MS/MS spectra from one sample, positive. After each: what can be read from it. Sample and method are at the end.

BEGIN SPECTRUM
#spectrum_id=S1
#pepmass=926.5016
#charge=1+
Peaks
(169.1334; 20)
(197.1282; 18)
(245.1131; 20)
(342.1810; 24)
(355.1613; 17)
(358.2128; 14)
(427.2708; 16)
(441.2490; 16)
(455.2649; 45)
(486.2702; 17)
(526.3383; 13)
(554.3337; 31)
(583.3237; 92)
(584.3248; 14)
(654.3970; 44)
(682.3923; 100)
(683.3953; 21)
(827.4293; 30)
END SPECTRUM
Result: Tentatively CCC(C)C(NC(=O)C(Cc1ccccc1)NC(=O)C1CCCN1C(=O)C1CCCN1C(=O)C(N)C(C)C)C(=O)NC(CCC(N)=O)C(=O)N1CCCC1C(=O)NC(CCC(=O)O)C(=O)O or a related isomer (C45H67N9O12, [M+H]+). Confidence 0.51. Observed at 206 s.
Peaks: m/z 169.1334 C9H17N2O+; m/z 197.1282 C10H17N2O2+; m/z 245.1131 C10H17N2O5+; m/z 342.1810 C19H24N3O3+; m/z 358.2128 C20H28N3O3+; m/z 827.4293 C40H59N8O11+ (loss of C5H9NO)

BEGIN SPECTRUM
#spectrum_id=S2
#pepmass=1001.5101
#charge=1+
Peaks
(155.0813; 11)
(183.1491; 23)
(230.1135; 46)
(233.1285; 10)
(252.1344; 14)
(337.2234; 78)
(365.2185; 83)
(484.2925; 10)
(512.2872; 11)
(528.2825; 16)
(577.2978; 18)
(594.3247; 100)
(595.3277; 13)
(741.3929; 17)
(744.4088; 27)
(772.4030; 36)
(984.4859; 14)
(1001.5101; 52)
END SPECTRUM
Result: Tentatively CCC(C)C(NC(=O)C1CCCN1C(=O)CNC(=O)C1CCCN1C(=O)C(Cc1ccccc1)NC(=O)C1CCCN1C(=O)C(N)Cc1ccc(O)cc1)C(=O)N1CCCC1C(=O)NC(CC(N)=O)C(=O)O or a related isomer (C50H68N10O12, [M+H]+). Class: Carboxylic acids and derivatives. Confidence 0.51. Observed at 213 s.
Structure candidates for C50H68N10O12 [M+H]+, most likely first: CCC(C)C(NC(=O)C1CCCN1C(=O)CNC(=O)C1CCCN1C(=O)C(Cc1ccccc1)NC(=O)C1CCCN1C(=O)C(N)Cc1ccc(O)cc1)C(=O)N1CCCC1C(=O)NC(CC(N)=O)C(=O)O (0.38); none of these (0.62)
Peaks: m/z 155.0813 C7H11N2O2+; m/z 183.1491 C10H19N2O+; m/z 230.1135 C9H16N3O4+; m/z 233.1285 C13H17N2O2+; m/z 252.1344 C12H18N3O3+; m/z 984.4859 C50H66N9O12+ (loss of NH3); m/z 1001.5101 C50H69N10O12+ (precursor)

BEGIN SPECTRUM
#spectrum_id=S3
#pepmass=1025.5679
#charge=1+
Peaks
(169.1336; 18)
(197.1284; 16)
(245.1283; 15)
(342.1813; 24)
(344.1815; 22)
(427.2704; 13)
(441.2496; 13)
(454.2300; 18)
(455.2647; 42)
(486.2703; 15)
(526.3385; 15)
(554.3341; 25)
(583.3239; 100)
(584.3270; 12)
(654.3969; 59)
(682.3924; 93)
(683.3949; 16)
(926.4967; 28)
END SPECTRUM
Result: Ion formula probably C50H77N10O13+. Confidence 0.51. Observed at 225 s.
Peaks: m/z 169.1336 C9H17N2O+; m/z 197.1284 C10H17N2O2+; m/z 245.1283 C14H17N2O2+; m/z 342.1813 C19H24N3O3+; m/z 926.4967 C45H68N9O12+ (loss of C5H9NO)

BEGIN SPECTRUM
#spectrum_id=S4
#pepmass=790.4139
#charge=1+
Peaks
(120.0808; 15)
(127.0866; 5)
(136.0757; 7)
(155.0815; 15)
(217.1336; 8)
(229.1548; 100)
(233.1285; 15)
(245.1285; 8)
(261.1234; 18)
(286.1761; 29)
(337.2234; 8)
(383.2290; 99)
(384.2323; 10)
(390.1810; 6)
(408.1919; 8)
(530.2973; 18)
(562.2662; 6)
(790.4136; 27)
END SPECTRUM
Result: Likely CCC(C)C(NC(=O)C1CCCN1C(=O)CNC(=O)C1CCCN1C(=O)C(Cc1ccccc1)NC(=O)C1CCCN1C(=O)C(N)Cc1ccc(O)cc1)C(=O)O or a close isomer (C41H55N7O9, [M+H]+). Confidence 0.73. Observed at 228 s.
Structure candidates for C41H55N7O9 [M+H]+, most likely first: CCC(C)C(NC(=O)C1CCCN1C(=O)CNC(=O)C1CCCN1C(=O)C(Cc1ccccc1)NC(=O)C1CCCN1C(=O)C(N)Cc1ccc(O)cc1)C(=O)O (0.73); none of these (0.27)
Peaks: m/z 120.0808 C8H10N+; m/z 127.0866 C6H11N2O+; m/z 136.0757 C8H10NO+; m/z 155.0815 C7H11N2O2+; m/z 217.1336 C13H17N2O+; m/z 229.1548 C11H21N2O3+; m/z 233.1285 C13H17N2O2+; m/z 245.1285 C14H17N2O2+; m/z 261.1234 C14H17N2O3+; m/z 390.1810 C23H24N3O3+; m/z 530.2973 C27H40N5O6+; m/z 562.2662 C30H36N5O6+; m/z 790.4136 C41H56N7O9+ (precursor)

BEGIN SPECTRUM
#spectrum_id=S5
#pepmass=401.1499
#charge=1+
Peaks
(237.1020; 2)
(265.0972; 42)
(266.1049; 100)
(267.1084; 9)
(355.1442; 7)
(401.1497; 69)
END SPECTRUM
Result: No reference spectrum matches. Formula candidates: C16H25N4O6S+, score 0.08. Observed at 229 s.

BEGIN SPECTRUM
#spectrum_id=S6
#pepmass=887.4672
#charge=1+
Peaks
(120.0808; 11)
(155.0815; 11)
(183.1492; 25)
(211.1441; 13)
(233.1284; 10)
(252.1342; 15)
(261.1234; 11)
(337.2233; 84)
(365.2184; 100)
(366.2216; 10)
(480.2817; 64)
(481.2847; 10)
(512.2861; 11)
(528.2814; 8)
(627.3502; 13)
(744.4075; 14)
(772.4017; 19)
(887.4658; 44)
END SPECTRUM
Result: C46H63N8O10+; most likely C46H62N8O10 as [M+H]+. No structure assigned. Class: Carboxylic acids and derivatives. Confidence 0.78. Observed at 232 s.
Structure candidates for C46H62N8O10 [M+H]+, most likely first: CCC(C)C(NC(=O)C1CCCN1C(=O)CNC(=O)C1CCCN1C(=O)C(Cc1ccccc1)NC(=O)C1CCCN1C(=O)C(N)Cc1ccc(O)cc1)C(=O)N1CCCC1C(=O)O (0.30); CC(C)CC(NC(=O)C1CCCN1C(=O)CNC(=O)C1CCCN1C(=O)C(Cc1ccccc1)NC(=O)C1CCCN1C(=O)C(N)Cc1ccc(O)cc1)C(=O)N1CCCC1C(=O)O (in silico) (0.03); none of these (0.67)
Peaks: m/z 120.0808 C8H10N+; m/z 155.0815 C7H11N2O2+; m/z 183.1492 C10H19N2O+; m/z 211.1441 C11H19N2O2+; m/z 233.1284 C13H17N2O2+; m/z 252.1342 C12H18N3O3+; m/z 261.1234 C14H17N2O3+; m/z 887.4658 C46H63N8O10+ (precursor)

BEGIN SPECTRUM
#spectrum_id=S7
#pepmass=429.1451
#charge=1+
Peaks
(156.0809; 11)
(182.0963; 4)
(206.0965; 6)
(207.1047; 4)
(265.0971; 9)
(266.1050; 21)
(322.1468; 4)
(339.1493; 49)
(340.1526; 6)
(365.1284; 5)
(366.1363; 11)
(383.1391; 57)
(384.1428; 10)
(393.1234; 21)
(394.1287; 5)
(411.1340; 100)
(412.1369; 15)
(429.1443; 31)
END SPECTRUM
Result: C25H21N2O5+; most likely C25H20N2O5 as [M+H]+. No structure assigned. Confidence 0.80. Observed at 238 s.
Peaks: m/z 156.0809 C11H10N+; m/z 182.0963 C13H12N+; m/z 206.0965 C15H12N+; m/z 265.0971 C16H13N2O2+; m/z 266.1050 C16H14N2O2+•; m/z 339.1493 C23H19N2O+ (loss of C2H2O4); m/z 365.1284 C24H17N2O2+ (loss of CH2O2 + H2O); m/z 366.1363 C24H18N2O2+•; m/z 383.1391 C24H19N2O3+ (loss of CH2O2); m/z 393.1234 C25H17N2O3+ (loss of 2 H2O); m/z 411.1340 C25H19N2O4+ (loss of H2O); m/z 429.1443 C25H21N2O5+ (precursor)

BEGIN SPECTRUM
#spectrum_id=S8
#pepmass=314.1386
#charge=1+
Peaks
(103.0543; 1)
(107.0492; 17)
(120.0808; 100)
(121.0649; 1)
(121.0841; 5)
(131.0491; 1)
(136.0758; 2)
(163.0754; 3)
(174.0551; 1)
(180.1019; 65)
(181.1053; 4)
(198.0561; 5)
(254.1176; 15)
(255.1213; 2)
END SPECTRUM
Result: Tentatively COC(=O)C(Cc1ccccc1)NC(=O)Cc1ccc(O)cc1 (C18H19NO4, [M+H]+). Class: Carboxylic acids and derivatives. Confidence 0.58. Observed at 267 s.
Structure candidates for C18H19NO4 [M+H]+, most likely first: COC(=O)C(Cc1ccccc1)NC(=O)Cc1ccc(O)cc1 (0.58); none of these (0.42)
Peaks: m/z 107.0492 C7H7O+; m/z 120.0808 C8H10N+; m/z 180.1019 C10H14NO2+; m/z 254.1176 C16H16NO2+ (loss of C2H4O2)

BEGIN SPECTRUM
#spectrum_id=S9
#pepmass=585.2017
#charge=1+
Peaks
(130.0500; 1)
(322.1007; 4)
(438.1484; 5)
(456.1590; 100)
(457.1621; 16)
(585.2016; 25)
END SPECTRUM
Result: C28H33N4O8S+; most likely C28H32N4O8S as [M+H]+. No structure assigned. Confidence 0.73. Observed at 275 s.
Peaks: m/z 438.1484 C23H24N3O4S+; m/z 456.1590 C23H26N3O5S+; m/z 585.2016 C28H33N4O8S+ (precursor)

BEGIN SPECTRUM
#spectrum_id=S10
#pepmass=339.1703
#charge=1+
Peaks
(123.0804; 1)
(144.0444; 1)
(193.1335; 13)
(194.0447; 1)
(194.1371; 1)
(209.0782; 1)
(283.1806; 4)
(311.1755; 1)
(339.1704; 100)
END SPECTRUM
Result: Ion formula probably C20H23N2O3+. Confidence 0.61. Observed at 278 s.
Peaks: m/z 144.0444 C9H6NO+; m/z 193.1335 C11H17N2O+; m/z 283.1806 C18H23N2O+ (loss of C2O2); m/z 311.1755 C19H23N2O2+ (loss of CO); m/z 339.1704 C20H23N2O3+ (precursor)

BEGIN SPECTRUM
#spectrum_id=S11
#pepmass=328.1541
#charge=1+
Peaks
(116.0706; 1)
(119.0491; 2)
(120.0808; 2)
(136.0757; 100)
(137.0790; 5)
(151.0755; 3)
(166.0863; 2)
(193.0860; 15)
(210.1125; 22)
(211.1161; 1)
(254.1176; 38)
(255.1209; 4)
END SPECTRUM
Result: [M+H]+ of C19H21NO4, probably CCOC(=O)C(Cc1ccc(O)cc1)NC(=O)Cc1ccccc1. Class: Carboxylic acids and derivatives. Confidence 0.81. Observed at 290 s.
Structure candidates for C19H21NO4 [M+H]+, most likely first: CCOC(=O)C(Cc1ccc(O)cc1)NC(=O)Cc1ccccc1 (0.81); none of these (0.19)
Peaks: m/z 136.0757 C8H10NO+ tyrosine immonium; m/z 193.0860 C11H13O3+; m/z 210.1125 C11H16NO3+; m/z 254.1176 C16H16NO2+ (loss of C3H6O2)

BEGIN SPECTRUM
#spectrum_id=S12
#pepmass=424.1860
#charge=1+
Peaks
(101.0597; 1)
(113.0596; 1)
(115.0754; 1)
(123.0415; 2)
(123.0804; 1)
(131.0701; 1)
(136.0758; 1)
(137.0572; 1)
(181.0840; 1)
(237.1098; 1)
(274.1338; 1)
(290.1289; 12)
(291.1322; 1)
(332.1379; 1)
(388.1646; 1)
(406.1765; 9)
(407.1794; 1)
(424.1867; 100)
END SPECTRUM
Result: Ion formula probably C23H26N3O5+. Confidence 0.66. Observed at 333 s.
Peaks: m/z 101.0597 C5H9O2+; m/z 113.0596 C6H9O2+; m/z 115.0754 C6H11O2+; m/z 123.0804 C8H11O+; m/z 131.0701 C6H11O3+; m/z 136.0758 C8H10NO+; m/z 274.1338 C18H16N3+; m/z 290.1289 C18H16N3O+; m/z 332.1379 C20H18N3O2+ (loss of C3H8O3); m/z 388.1646 C23H22N3O3+ (loss of 2 H2O); m/z 406.1765 C23H24N3O4+ (loss of H2O); m/z 424.1867 C23H26N3O5+ (precursor)

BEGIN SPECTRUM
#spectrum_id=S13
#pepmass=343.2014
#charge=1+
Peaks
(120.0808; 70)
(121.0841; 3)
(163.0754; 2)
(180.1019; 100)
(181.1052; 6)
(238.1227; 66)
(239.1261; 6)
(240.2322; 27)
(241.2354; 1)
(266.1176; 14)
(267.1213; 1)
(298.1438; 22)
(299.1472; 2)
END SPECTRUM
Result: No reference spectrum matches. Formula candidates: C20H27N2O3+, score 0.66. Top candidate: [M+H]+ of C20H26N2O3. Assuming C20H27N2O3+: fragment formulas: 298.1438 C18H20NO3+, 266.1176 C17H16NO2+, 238.1227 C16H16NO+, 180.1019 C10H14NO2+, 120.0808 C8H10N+. Mass differences fit C2H7N to 298.1438. Observed at 338 s.

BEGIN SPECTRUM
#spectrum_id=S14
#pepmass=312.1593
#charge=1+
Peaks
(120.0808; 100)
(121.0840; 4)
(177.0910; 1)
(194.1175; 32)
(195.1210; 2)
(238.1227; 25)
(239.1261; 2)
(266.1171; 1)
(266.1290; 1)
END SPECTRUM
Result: Tentatively ethyl 3-phenyl-2-[(2-phenylacetyl)amino]propanoate, CCOC(=O)C(Cc1ccccc1)NC(=O)Cc1ccccc1 (C19H21NO3, [M+H]+). Class: Carboxylic acids and derivatives. Confidence 0.59. Observed at 374 s.
Structure candidates for C19H21NO3 [M+H]+, most likely first: ethyl 3-phenyl-2-[(2-phenylacetyl)amino]propanoate, CCOC(=O)C(Cc1ccccc1)NC(=O)Cc1ccccc1 (0.59); none of these (0.41)
Peaks: m/z 120.0808 C8H10N+; m/z 194.1175 C11H16NO2+; m/z 238.1227 C16H16NO+ (loss of C3H6O2)

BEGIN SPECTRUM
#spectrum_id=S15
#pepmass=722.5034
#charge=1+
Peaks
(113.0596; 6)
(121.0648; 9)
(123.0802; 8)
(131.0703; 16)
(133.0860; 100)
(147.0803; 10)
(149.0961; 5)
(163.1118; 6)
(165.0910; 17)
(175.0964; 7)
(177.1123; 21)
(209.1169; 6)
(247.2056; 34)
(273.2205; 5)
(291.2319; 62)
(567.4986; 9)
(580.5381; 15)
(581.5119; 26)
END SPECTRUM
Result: Tentatively CCCCCCCCCc1ccc(OCCOCCOCCOCCOCCOCCOCCOCCOCCOCCOCCO)cc1 or a related isomer (C37H68O12, [M+NH4]+). Class: Phenol ethers. Confidence 0.52. Observed at 458 s.
Structure candidates for C37H68O12 [M+NH4]+, most likely first: CCCCCCCCCc1ccc(OCCOCCOCCOCCOCCOCCOCCOCCOCCOCCOCCO)cc1 (0.39); CCCCCCC(C)(C)c1ccc(OCCOCCOCCOCCOCCOCCOCCOCCOCCOCCOCCO)cc1 (0.05); CCC(C)CCC(CC)c1ccc(OCCOCCOCCOCCOCCOCCOCCOCCOCCOCCOCCO)cc1 (0.05); CCCCCC(C)(CC)c1ccc(OCCOCCOCCOCCOCCOCCOCCOCCOCCOCCOCCO)cc1 (0.04); none of these (0.47)
Peaks: m/z 113.0596 C6H9O2+; m/z 121.0648 C8H9O+; m/z 123.0802 C8H11O+; m/z 131.0703 C6H11O3+; m/z 133.0860 C6H13O3+; m/z 147.0803 C10H11O+; m/z 149.0961 C10H13O+; m/z 163.1118 C11H15O+; m/z 165.0910 C10H13O2+; m/z 175.0964 C8H15O4+; m/z 177.1123 C8H17O4+; m/z 209.1169 C12H17O3+; m/z 247.2056 C17H27O+; m/z 273.2205 C19H29O+; m/z 291.2319 C19H31O2+; m/z 567.4986 C35H67O5+; m/z 581.5119 C36H69O5+

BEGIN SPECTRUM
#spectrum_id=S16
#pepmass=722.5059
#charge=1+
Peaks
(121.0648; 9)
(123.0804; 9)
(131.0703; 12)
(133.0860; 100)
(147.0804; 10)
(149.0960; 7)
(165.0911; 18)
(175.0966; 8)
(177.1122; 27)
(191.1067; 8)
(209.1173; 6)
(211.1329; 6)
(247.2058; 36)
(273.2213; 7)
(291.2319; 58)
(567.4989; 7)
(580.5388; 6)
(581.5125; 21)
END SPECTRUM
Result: Tentatively CCCCCCCCCc1ccc(OCCOCCOCCOCCOCCOCCOCCOCCOCCOCCOCCO)cc1 or a related isomer (C37H68O12, [M+NH4]+). Class: Phenol ethers. Confidence 0.52. Observed at 458 s.
Structure candidates for C37H68O12 [M+NH4]+, most likely first: CCCCCCCCCc1ccc(OCCOCCOCCOCCOCCOCCOCCOCCOCCOCCOCCO)cc1 (0.39); CCCCCCC(C)(C)c1ccc(OCCOCCOCCOCCOCCOCCOCCOCCOCCOCCOCCO)cc1 (0.05); CCC(C)CCC(CC)c1ccc(OCCOCCOCCOCCOCCOCCOCCOCCOCCOCCOCCO)cc1 (0.05); CCCCCC(C)(CC)c1ccc(OCCOCCOCCOCCOCCOCCOCCOCCOCCOCCOCCO)cc1 (0.04); none of these (0.47)
Peaks: m/z 121.0648 C8H9O+; m/z 123.0804 C8H11O+; m/z 131.0703 C6H11O3+; m/z 133.0860 C6H13O3+; m/z 147.0804 C10H11O+; m/z 149.0960 C10H13O+; m/z 165.0911 C10H13O2+; m/z 175.0966 C8H15O4+; m/z 177.1122 C8H17O4+; m/z 191.1067 C12H15O2+; m/z 209.1173 C12H17O3+; m/z 211.1329 C12H19O3+; m/z 247.2058 C17H27O+; m/z 273.2213 C19H29O+; m/z 291.2319 C19H31O2+; m/z 567.4989 C35H67O5+; m/z 581.5125 C36H69O5+

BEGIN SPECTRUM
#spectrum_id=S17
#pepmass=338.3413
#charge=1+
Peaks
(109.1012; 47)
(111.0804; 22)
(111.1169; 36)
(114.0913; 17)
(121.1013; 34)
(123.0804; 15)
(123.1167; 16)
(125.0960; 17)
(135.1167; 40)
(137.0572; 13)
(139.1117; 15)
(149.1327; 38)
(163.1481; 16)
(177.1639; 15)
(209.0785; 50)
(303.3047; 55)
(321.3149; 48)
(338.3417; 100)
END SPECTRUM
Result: A weak lead: FA 22:1 amide, C22H43NO, [M+H]+. Confidence 0.59. Observed at 495 s.
Peaks: m/z 109.1012 C8H13+; m/z 111.0804 C7H11O+; m/z 111.1169 C8H15+; m/z 114.0913 C6H12NO+; m/z 121.1013 C9H13+; m/z 123.0804 C8H11O+; m/z 123.1167 C9H15+; m/z 125.0960 C8H13O+; m/z 135.1167 C10H15+; m/z 139.1117 C9H15O+; m/z 149.1327 C11H17+; m/z 163.1481 C12H19+; m/z 177.1639 C13H21+; m/z 303.3047 C22H39+ (loss of H2O + NH3); m/z 321.3149 C22H41O+ (loss of NH3); m/z 338.3417 C22H44NO+ (precursor)

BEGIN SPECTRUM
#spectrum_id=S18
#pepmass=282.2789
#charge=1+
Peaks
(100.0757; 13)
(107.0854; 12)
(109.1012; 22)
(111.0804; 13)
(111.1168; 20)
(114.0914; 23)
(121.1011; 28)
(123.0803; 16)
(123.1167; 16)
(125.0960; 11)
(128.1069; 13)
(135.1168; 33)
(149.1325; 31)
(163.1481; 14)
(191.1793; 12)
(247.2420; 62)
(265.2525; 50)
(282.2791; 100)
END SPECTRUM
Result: A weak lead: FA 18:1 amide, C18H35NO, [M+H]+. Confidence 0.52. Observed at 498 s.
Peaks: m/z 100.0757 C5H10NO+; m/z 107.0854 C8H11+; m/z 109.1012 C8H13+; m/z 111.0804 C7H11O+; m/z 111.1168 C8H15+; m/z 114.0914 C6H12NO+; m/z 121.1011 C9H13+; m/z 123.0803 C8H11O+; m/z 123.1167 C9H15+; m/z 125.0960 C8H13O+; m/z 128.1069 C7H14NO+; m/z 135.1168 C10H15+; m/z 149.1325 C11H17+; m/z 247.2420 C18H31+ (loss of H2O + NH3); m/z 265.2525 C18H33O+ (loss of NH3); m/z 282.2791 C18H36NO+ (precursor)

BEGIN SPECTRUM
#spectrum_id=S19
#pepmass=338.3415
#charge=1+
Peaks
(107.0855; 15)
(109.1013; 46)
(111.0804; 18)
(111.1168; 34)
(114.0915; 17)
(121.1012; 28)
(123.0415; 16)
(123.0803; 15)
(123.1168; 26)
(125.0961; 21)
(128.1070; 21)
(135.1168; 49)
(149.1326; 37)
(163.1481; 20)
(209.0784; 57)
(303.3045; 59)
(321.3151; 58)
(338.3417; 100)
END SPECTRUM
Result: A weak lead: FA 22:1 amide, C22H43NO, [M+H]+. Confidence 0.59. Observed at 500 s.
Peaks: m/z 107.0855 C8H11+; m/z 109.1013 C8H13+; m/z 111.0804 C7H11O+; m/z 111.1168 C8H15+; m/z 114.0915 C6H12NO+; m/z 121.1012 C9H13+; m/z 123.0803 C8H11O+; m/z 123.1168 C9H15+; m/z 125.0961 C8H13O+; m/z 128.1070 C7H14NO+; m/z 135.1168 C10H15+; m/z 149.1326 C11H17+; m/z 163.1481 C12H19+; m/z 303.3045 C22H39+ (loss of H2O + NH3); m/z 321.3151 C22H41O+ (loss of NH3); m/z 338.3417 C22H44NO+ (precursor)

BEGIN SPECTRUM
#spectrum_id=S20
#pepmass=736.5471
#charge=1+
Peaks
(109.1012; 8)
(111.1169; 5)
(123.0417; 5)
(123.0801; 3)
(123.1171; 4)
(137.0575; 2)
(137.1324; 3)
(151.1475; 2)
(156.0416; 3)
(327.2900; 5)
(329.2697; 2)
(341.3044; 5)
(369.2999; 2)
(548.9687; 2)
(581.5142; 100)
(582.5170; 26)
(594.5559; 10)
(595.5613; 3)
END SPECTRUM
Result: Ion formula probably C39H79NO9P+. Class: Glycerophospholipids. Confidence 0.74. Observed at 510 s.
Peaks: m/z 109.1012 C8H13+; m/z 111.1169 C8H15+; m/z 327.2900 C20H39O3+; m/z 341.3044 C21H41O3+; m/z 581.5142 C36H69O5+

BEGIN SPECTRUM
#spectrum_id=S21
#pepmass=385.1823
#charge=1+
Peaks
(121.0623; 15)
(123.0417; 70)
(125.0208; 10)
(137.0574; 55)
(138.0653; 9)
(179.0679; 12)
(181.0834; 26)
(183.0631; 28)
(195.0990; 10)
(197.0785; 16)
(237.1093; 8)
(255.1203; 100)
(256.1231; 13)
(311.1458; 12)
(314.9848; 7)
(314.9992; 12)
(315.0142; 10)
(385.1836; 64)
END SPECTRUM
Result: Ion formula probably C17H30NaO8+. Confidence 0.60. Observed at 579 s.
Peaks: m/z 121.0623 C6H10NaO+; m/z 123.0417 C5H8NaO2+; m/z 125.0208 C4H6NaO3+; m/z 137.0574 C6H10NaO2+; m/z 179.0679 C8H12NaO3+; m/z 181.0834 C8H14NaO3+; m/z 183.0631 C7H12NaO4+; m/z 195.0990 C9H16NaO3+; m/z 197.0785 C8H14NaO4+; m/z 237.1093 C11H18NaO4+; m/z 255.1203 C11H20NaO5+; m/z 311.1458 C14H24NaO6+ (loss of C3H6O2); m/z 385.1836 C17H30NaO8+ (precursor)

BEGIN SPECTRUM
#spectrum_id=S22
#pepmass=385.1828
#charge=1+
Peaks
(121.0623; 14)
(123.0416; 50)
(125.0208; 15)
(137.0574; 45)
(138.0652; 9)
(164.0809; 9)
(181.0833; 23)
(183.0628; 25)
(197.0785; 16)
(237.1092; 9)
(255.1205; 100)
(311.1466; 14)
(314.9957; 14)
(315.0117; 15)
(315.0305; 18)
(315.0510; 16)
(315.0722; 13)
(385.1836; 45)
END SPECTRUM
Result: Ion formula probably C17H30NaO8+. Confidence 0.60. Observed at 589 s.
Peaks: m/z 121.0623 C6H10NaO+; m/z 123.0416 C5H8NaO2+; m/z 125.0208 C4H6NaO3+; m/z 137.0574 C6H10NaO2+; m/z 181.0833 C8H14NaO3+; m/z 183.0628 C7H12NaO4+; m/z 197.0785 C8H14NaO4+; m/z 237.1092 C11H18NaO4+; m/z 255.1205 C11H20NaO5+; m/z 311.1466 C14H24NaO6+ (loss of C3H6O2); m/z 385.1836 C17H30NaO8+ (precursor)

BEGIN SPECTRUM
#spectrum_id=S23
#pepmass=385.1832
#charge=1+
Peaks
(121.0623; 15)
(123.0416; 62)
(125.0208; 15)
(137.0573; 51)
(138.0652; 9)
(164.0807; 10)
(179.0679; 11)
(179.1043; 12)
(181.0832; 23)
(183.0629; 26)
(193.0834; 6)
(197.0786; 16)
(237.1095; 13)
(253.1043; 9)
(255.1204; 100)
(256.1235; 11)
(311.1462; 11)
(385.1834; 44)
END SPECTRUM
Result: Ion formula probably C17H30NaO8+. Confidence 0.60. Observed at 595 s.
Peaks: m/z 121.0623 C6H10NaO+; m/z 123.0416 C5H8NaO2+; m/z 125.0208 C4H6NaO3+; m/z 137.0573 C6H10NaO2+; m/z 179.0679 C8H12NaO3+; m/z 179.1043 C9H16NaO2+; m/z 181.0832 C8H14NaO3+; m/z 183.0629 C7H12NaO4+; m/z 193.0834 C9H14NaO3+; m/z 197.0786 C8H14NaO4+; m/z 237.1095 C11H18NaO4+; m/z 253.1043 C11H18NaO5+; m/z 255.1204 C11H20NaO5+; m/z 311.1462 C14H24NaO6+ (loss of C3H6O2); m/z 385.1834 C17H30NaO8+ (precursor)

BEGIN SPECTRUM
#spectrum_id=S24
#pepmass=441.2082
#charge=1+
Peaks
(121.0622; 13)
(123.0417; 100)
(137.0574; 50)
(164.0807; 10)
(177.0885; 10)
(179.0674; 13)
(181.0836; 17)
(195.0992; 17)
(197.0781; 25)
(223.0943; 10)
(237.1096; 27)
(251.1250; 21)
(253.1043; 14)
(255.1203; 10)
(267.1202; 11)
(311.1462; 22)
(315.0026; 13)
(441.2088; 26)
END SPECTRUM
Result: C20H34NaO9+; most likely C20H34O9 as [M+Na]+. No structure assigned. Confidence 0.84. Observed at 596 s.
Peaks: m/z 121.0622 C6H10NaO+; m/z 123.0417 C5H8NaO2+; m/z 137.0574 C6H10NaO2+; m/z 177.0885 C9H14NaO2+; m/z 179.0674 C8H12NaO3+; m/z 181.0836 C8H14NaO3+; m/z 195.0992 C9H16NaO3+; m/z 197.0781 C8H14NaO4+; m/z 223.0943 C10H16NaO4+; m/z 237.1096 C11H18NaO4+; m/z 251.1250 C12H20NaO4+; m/z 253.1043 C11H18NaO5+; m/z 255.1203 C11H20NaO5+; m/z 267.1202 C12H20NaO5+; m/z 311.1462 C14H24NaO6+; m/z 441.2088 C20H34NaO9+ (precursor)

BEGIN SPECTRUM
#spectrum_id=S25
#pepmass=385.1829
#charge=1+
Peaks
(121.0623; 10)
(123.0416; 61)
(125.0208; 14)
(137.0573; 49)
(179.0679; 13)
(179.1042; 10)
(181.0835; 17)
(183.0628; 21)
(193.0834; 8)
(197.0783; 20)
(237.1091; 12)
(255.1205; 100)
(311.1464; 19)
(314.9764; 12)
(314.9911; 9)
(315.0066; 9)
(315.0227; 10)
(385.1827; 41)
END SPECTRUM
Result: Ion formula probably C17H30NaO8+. Confidence 0.60. Observed at 602 s.
Peaks: m/z 121.0623 C6H10NaO+; m/z 123.0416 C5H8NaO2+; m/z 125.0208 C4H6NaO3+; m/z 137.0573 C6H10NaO2+; m/z 179.0679 C8H12NaO3+; m/z 179.1042 C9H16NaO2+; m/z 181.0835 C8H14NaO3+; m/z 183.0628 C7H12NaO4+; m/z 193.0834 C9H14NaO3+; m/z 197.0783 C8H14NaO4+; m/z 237.1091 C11H18NaO4+; m/z 255.1205 C11H20NaO5+; m/z 311.1464 C14H24NaO6+ (loss of C3H6O2); m/z 385.1827 C17H30NaO8+ (precursor)

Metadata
Organism: Streptomyces sp.
MS platform: Q Exactive
This injection: extract: methanol; method: C18 reversed phase, positive mode DDA, Q Exactive; medium: ISP-2 agar; time: 14 days; material: culture extract
Title: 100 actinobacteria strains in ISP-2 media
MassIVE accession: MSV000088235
